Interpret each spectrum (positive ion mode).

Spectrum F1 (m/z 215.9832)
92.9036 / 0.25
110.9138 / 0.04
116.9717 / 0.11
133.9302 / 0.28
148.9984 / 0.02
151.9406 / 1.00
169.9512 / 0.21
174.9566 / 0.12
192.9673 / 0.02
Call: Reads as inorganic or metal-containing ion. Retention 8.2 min.

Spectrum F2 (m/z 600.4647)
58.0653 / 0.05
59.0493 / 0.07 <C3H7O+>
86.0962 / 0.04
87.0438 / 0.08 <C4H7O2+>
89.0596 / 1.00 <C4H9O2+>
91.0621 / 0.10
133.0859 / 0.65 <C6H13O3+>
177.1119 / 0.21 <C8H17O4+>
221.1388 / 0.06 <C10H21O5+>
278.9715 / 0.04
415.2534 / 0.31 <C18H39O10+>
Call: Likely Polidocanol, CCCCCCCCCCCCOCCOCCOCCOCCOCCOCCOCCOCCOCCO or a close isomer (C30H62O10, [M+NH4]+). Class: Organooxygen compounds. Retention 8.2 min.
Ranked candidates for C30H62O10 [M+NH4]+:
- Polidocanol, CCCCCCCCCCCCOCCOCCOCCOCCOCCOCCOCCOCCOCCO: 0.85
- not listed: 0.15

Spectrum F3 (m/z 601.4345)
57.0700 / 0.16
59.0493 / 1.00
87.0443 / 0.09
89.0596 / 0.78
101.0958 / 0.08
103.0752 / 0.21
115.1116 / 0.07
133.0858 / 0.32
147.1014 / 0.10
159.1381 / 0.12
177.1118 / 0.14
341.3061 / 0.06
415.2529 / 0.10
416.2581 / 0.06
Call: By mass alone: 159.1381 C9H19O2+, 147.1014 C7H15O3+, 133.0858 C6H13O3+, 115.1116 C7H15O+, 103.0752 C5H11O2+, 101.0958 C6H13O+, 89.0596 C4H9O2+, 87.0443 C4H7O2+, 59.0493 C3H7O+, 57.0700 C4H9+. Possible markers: 133.0858 (polyethylene glycol unit), 89.0596 (polyethylene glycol unit). No formula scored well. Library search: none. Retention 8.2 min.

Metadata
Source: Mus musculus
Mass spectrometer: Q Exactive
Run details: genotype: Baat knockout; material: blood serum; extract: 70% methanol
Study: BAAT knockout mouse metabolome
Keywords: Mouse, bile acid, BAAT
MassIVE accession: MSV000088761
